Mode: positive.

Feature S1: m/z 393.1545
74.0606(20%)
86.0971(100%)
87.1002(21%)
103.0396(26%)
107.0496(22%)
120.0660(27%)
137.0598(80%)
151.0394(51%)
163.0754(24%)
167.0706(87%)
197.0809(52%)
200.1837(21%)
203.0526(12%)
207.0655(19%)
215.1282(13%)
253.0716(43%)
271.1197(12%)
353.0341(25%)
Possibly a dimer of the ion at 197.0809. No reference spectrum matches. No confident formula. Small ions: 120.0660 C4H10NO3+, 107.0496 C7H7O+, 103.0396 C4H7O3+, 86.0971 C5H12N+, 74.0606 C3H8NO+. Commonly read as 86.0971 (leucine or isoleucine immonium), though other structures fit. Retention time: 664 s.

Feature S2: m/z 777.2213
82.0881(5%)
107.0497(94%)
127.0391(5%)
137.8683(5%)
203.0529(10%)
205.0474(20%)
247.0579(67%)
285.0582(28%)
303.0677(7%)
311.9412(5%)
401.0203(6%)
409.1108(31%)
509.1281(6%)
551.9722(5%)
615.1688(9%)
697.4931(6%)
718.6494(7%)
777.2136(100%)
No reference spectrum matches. No confident formula. Small ions: 127.0391 C6H7O3+, 107.0497 C7H7O+. Retention time: 664 s.

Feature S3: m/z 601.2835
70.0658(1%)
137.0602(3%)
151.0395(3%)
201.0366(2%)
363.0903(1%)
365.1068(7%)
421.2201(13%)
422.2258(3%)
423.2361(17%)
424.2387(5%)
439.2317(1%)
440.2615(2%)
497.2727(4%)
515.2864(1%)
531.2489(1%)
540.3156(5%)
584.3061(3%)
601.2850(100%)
Ion C27H46NaO13+, likely [M+Na]+ of C27H46O13; structure open. Retention time: 665 s.

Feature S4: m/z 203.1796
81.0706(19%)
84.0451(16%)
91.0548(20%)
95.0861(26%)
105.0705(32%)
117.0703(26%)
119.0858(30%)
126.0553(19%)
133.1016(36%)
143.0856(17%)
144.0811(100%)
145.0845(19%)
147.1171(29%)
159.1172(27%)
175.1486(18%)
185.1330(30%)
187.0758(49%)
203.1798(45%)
Composition C15H23+; not identified further. (p = 1.00). Retention time: 665 s.
Peak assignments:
81.0706 C6H9+
91.0548 C7H7+
95.0861 C7H11+
105.0705 C8H9+ loss of C7H14
117.0703 C9H9+ loss of C6H14
119.0858 C9H11+ loss of C6H12
133.1016 C10H13+ loss of C5H10
147.1171 C11H15+ loss of C4H8
159.1172 C12H15+ loss of C3H8
175.1486 C13H19+ loss of C2H4
203.1798 C15H23+ (precursor)

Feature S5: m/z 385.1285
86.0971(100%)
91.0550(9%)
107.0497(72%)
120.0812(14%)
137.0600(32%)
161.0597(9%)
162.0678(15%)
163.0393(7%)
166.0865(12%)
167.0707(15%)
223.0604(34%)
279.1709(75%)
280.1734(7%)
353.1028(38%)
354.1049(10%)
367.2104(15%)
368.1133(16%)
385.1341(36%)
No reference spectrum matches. No confident formula. Losses from the precursor: CH4O to 353.1028. Small ions: 120.0812 C8H10N+, 107.0497 C7H7O+, 91.0550 C7H7+, 86.0971 C5H12N+. Commonly read as 86.0971 (leucine or isoleucine immonium), though other structures fit. Retention time: 666 s.

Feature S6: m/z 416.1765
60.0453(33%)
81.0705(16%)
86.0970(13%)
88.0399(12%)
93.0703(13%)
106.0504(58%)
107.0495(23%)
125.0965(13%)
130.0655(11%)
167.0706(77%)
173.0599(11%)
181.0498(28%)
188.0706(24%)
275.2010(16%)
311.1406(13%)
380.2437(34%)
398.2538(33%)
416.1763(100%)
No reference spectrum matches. No confident formula. Small ions: 130.0655 C9H8N+, 125.0965 C8H13O+, 107.0495 C7H7O+, 106.0504 C3H8NO3+, 93.0703 C7H9+, 88.0399 C3H6NO2+, 86.0970 C5H12N+, 81.0705 C6H9+. Commonly read as 86.0970 (leucine or isoleucine immonium), though other structures fit. Retention time: 669 s.

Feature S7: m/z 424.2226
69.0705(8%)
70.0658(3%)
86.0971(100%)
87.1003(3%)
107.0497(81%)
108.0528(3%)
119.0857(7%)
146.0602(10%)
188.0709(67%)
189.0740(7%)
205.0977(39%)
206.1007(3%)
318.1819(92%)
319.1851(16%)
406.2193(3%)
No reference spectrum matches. No confident formula. Small ions: 119.0857 C9H11+, 107.0497 C7H7O+, 86.0971 C5H12N+, 69.0705 C5H9+. Commonly read as 86.0971 (leucine or isoleucine immonium), though other structures fit. Retention time: 670 s.

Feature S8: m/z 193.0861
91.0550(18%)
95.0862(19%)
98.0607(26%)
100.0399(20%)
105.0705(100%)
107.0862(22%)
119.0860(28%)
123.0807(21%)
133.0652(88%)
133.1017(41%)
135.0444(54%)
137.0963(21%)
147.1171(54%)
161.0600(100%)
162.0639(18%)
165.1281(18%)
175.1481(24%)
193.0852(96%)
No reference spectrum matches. No confident formula. Losses from the precursor: CH4O to 161.0600, C2H4O2 to 133.0652, C2H2O3 to 119.0860, C3H2O3 to 107.0862. Small ions: 137.0963 C9H13O+, 133.1017 C10H13+, 123.0807 C8H11O+, 119.0860 C9H11+, 107.0862 C8H11+, 105.0705 C8H9+, 98.0607 C5H8NO+, 95.0862 C7H11+, 91.0550 C7H7+. Commonly read as 91.0550 (benzyl or tropylium), though other structures fit. Retention time: 671 s.

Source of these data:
Species: Cyrtopodium glutiniferum
Mass spectrometer: Q Exactive Plus
Study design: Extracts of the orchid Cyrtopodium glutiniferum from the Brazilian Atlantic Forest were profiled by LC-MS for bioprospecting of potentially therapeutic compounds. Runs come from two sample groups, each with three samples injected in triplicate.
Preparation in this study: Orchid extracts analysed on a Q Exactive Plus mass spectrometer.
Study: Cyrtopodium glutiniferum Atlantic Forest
